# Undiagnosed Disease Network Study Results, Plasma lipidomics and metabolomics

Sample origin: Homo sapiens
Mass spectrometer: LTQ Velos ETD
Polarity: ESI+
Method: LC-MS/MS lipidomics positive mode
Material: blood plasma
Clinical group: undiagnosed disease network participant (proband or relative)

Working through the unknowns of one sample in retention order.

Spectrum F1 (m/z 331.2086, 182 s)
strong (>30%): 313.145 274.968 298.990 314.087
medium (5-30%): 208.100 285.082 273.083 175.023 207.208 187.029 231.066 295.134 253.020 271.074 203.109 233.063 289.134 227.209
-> Best ion formula, uncertain: C15H32NaO6+. Another ion of the same compound would help confirm this. Some main peaks are unassigned, so the spectrum may be mixed.

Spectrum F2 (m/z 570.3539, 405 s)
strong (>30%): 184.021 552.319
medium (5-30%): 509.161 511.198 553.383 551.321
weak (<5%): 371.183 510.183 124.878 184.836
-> Composition C30H53NO7P+; not identified further. This scan alone may not settle the call. Some main peaks are unassigned, so the spectrum may be mixed.

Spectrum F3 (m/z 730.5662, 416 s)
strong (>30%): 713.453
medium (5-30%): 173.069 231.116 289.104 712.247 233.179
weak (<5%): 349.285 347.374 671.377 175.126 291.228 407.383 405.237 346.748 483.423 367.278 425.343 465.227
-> Best ion formula, uncertain: C37H80NO12+. This scan alone may not settle the call. Some main peaks are unassigned, so the spectrum may be mixed.

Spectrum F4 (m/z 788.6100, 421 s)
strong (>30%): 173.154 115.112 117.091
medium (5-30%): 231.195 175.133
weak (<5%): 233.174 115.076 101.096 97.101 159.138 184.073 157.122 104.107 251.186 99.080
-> Likely formula C40H82O13 ([M+NH4]+, ion C40H86NO13+). Class: Organooxygen compounds.
Peaks: 115.112: C7H15O+; 117.091: C6H13O2+; 173.154: C10H21O2+; 175.133: C9H19O3+; 231.195: C13H27O3+
Structure candidates for C40H82O13 [M+NH4]+, most likely first: 49% CCCCOCC(C)OCC(C)OCC(C)OCC(C)OCC(C)OCC(C)OCC(C)OCC(C)OCC(C)OCC(C)OCC(C)OCC(C)O; 15% CCCCOC(C)COC(C)COC(C)COC(C)COC(C)COC(C)COC(C)COC(C)COC(C)COC(C)COC(C)COC(C)CO; 36% none of these

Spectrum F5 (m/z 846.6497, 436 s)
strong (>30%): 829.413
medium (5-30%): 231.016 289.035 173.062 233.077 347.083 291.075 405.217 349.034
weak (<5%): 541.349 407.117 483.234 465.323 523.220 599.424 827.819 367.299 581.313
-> Best ion formula, uncertain: C43H92NO14+. This scan alone may not settle the call. Some main peaks are unassigned, so the spectrum may be mixed.

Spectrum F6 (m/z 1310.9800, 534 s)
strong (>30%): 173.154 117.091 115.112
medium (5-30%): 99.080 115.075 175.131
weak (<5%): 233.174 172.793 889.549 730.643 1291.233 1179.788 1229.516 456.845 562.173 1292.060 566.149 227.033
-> Fragments with one fitting formula: 173.154 C10H21O2+, 117.091 C6H13O2+, 115.112 C7H15O+, 115.075 C6H11O2+, 99.080 C6H11O+.

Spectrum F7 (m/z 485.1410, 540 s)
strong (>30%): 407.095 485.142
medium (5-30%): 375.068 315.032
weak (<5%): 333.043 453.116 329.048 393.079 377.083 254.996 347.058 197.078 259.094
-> Losses from the precursor: C6H6 to 407.095. Ranked ion formulas (unconfirmed): C21H29N2O7S2+, score 0.10.

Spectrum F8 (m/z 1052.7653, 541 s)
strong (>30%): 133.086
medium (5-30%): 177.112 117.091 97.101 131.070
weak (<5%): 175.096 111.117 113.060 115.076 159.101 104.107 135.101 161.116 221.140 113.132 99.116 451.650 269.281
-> Likely formula C52H106O19 ([M+NH4]+, ion C52H110NO19+).
Peaks: 97.101: C7H13+; 111.117: C8H15+; 117.091: C6H13O2+; 131.070: C6H11O3+; 133.086: C6H13O3+; 175.096: C8H15O4+; 177.112: C8H17O4+
Structure candidates for C52H106O19 [M+NH4]+, most likely first: 45% CCCCCCCCCCCCCCCCOCCOCCOCCOCCOCCOCCOCCOCCOCCOCCOCCOCCOCCOCCOCCOCCOCCOCCO; 55% none of these

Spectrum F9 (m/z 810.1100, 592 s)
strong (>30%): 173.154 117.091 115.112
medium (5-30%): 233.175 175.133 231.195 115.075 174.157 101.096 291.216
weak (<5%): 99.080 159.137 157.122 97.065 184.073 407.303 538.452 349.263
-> Fragments with one fitting formula: 173.154 C10H21O2+, 117.091 C6H13O2+, 115.112 C7H15O+, 115.075 C6H11O2+, 101.096 C6H13O+.

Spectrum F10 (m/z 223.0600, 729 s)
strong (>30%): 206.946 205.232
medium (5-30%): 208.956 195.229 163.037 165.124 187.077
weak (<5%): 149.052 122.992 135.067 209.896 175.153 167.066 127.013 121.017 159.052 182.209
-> Reads as siloxane background ion. This scan alone may not settle the call.

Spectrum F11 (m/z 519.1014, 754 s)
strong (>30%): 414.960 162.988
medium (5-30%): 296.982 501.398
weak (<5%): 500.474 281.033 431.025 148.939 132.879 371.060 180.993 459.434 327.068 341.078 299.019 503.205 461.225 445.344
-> Reads as siloxane background ion. This scan alone may not settle the call.

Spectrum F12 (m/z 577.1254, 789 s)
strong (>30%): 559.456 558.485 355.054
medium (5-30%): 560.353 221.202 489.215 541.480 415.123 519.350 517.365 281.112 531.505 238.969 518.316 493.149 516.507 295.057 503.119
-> Reads as siloxane background ion. This scan alone may not settle the call.

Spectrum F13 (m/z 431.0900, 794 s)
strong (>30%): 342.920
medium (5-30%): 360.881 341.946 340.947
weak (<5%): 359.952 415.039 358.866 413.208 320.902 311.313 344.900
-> Reads as inorganic or metal-containing ion.

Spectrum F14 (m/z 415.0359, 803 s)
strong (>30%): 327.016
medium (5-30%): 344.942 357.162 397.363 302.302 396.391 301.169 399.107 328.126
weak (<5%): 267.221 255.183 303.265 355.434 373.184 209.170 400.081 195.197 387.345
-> Reads as inorganic or metal-containing ion. This scan alone may not settle the call.

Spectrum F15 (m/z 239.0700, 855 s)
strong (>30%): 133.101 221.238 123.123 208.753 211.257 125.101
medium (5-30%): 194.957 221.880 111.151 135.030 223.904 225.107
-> Fragments with one fitting formula: 135.030 C5H3N4O+.

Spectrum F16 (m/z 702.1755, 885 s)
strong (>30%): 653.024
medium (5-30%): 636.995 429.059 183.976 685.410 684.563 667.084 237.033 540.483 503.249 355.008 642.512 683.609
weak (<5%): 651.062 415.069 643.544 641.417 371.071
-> Reads as siloxane background ion. This scan alone may not settle the call.

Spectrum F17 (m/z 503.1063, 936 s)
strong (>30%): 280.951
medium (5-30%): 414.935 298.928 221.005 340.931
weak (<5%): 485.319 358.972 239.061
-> Reads as inorganic or metal-containing ion.

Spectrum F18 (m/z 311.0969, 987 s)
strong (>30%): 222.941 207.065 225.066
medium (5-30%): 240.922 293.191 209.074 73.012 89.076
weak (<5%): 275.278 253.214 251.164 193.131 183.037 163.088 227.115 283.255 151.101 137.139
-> Reads as siloxane background ion. This scan alone may not settle the call.

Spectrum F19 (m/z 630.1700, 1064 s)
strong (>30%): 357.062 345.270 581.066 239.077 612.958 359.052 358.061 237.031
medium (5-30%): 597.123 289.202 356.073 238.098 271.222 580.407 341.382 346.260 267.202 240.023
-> Not annotated.

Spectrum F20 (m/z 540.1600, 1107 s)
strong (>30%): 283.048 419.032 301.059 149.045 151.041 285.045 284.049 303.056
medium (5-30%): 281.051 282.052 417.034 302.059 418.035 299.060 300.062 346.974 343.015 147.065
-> Fragments with one fitting formula: 149.045 C5H9O5+, 147.065 C6H11O4+.

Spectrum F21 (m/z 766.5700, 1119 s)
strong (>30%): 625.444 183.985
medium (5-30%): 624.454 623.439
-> Best ion formula, uncertain: C44H81NO7P+. This scan alone may not settle the call.

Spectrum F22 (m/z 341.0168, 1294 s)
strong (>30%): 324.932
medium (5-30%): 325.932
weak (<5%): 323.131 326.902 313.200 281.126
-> Reads as inorganic or metal-containing ion.

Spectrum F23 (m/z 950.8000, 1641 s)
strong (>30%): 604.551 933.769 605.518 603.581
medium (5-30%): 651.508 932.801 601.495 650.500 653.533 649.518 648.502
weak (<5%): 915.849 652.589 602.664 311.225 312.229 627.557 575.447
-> Best ion formula, uncertain: C57H108NO9+.

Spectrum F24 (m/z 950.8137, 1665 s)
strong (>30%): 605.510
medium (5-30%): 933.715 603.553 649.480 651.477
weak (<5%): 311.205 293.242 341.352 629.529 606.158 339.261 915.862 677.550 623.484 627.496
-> Best ion formula, uncertain: C61H108NO6+.

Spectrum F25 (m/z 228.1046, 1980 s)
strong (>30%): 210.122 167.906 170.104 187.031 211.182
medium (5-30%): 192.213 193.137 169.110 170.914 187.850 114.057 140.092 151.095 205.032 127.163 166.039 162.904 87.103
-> Unknown.

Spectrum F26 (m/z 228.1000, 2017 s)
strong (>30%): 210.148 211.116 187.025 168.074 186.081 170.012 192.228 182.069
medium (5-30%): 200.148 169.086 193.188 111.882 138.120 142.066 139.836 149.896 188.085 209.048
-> Fragments with one fitting formula: 169.086 C9H13O3+.
